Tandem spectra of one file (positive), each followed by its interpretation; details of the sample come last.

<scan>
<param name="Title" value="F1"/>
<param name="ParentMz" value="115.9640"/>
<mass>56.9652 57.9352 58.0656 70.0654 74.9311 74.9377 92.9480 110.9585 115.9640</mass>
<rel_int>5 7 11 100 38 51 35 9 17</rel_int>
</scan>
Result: Probably not a sample metabolite as such: nickel adduct ion, NiC2H4NO+. A better scan would help confirm this. Estimated probability 0.81. Retention time: 16 s.

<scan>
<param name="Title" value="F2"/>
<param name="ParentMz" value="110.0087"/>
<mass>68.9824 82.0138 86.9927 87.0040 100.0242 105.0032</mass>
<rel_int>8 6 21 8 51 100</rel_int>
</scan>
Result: Probably not a sample metabolite as such: magnesium adduct ion, MgC3H4NO2+. Estimated probability 0.97. Retention time: 15 s.

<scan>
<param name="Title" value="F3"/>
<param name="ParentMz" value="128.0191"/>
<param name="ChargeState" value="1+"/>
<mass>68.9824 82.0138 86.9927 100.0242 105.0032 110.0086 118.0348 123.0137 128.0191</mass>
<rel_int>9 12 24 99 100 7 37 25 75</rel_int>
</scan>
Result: Probably not a sample metabolite as such: magnesium adduct ion, MgC3H6NO3+. Estimated probability 0.73. Retention time: 15 s.

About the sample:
Source given for the study: environmental samples
Instrument: Q Exactive
Method: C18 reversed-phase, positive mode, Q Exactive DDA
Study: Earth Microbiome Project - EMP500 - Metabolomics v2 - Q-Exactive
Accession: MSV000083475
